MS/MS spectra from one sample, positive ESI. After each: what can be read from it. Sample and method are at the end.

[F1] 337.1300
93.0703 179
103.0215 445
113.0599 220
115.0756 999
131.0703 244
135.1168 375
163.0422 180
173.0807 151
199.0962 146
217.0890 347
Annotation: Fragments with one fitting formula: 135.1168 C10H15+, 115.0756 C6H11O2+, 113.0599 C6H9O2+, 93.0703 C7H9+. Tentative formulas, best first: C14H25O7S+, score 0.43. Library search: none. Observed at 2.9 min.

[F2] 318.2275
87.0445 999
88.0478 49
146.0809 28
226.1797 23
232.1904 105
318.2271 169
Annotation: Tentative formulas, best first: C16H32NO5+, score 0.89. The first would be C16H31NO5 as [M+H]+. If C16H32NO5+: main product ions: 232.1904 C12H26NO3+, 87.0445 C4H7O2+. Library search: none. Observed at 3.2 min.

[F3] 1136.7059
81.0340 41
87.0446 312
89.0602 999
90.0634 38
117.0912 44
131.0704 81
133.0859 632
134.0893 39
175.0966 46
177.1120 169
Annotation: Tentatively OCCOCCOCCOCCOCCOCCOCCOCCOCCOCCOCCOCCOCCOCCOCCOCCOCCOCCOCCOCCOCCOCCOCCOCCOCCO (C50H102O26, [M+NH4]+). Observed at 3.0 min.
Peak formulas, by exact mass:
  81.0340 C5H5O+
  87.0446 C4H7O2+
  89.0602 C4H9O2+
  117.0912 C6H13O2+
  131.0704 C6H11O3+
  175.0966 C8H15O4+
  177.1120 C8H17O4+
Structure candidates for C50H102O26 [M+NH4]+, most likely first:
  OCCOCCOCCOCCOCCOCCOCCOCCOCCOCCOCCOCCOCCOCCOCCOCCOCCOCCOCCOCCOCCOCCOCCOCCOCCO 0.66
  none of these 0.34

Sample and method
Organism or sample type: Homo sapiens
Mass spectrometer: Q Exactive
Preparation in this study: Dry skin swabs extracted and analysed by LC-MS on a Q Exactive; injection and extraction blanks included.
Sample metadata: time: 12 days since placement; clinical group: post rupture; material: skin swab, left hip (dry swab)
Title: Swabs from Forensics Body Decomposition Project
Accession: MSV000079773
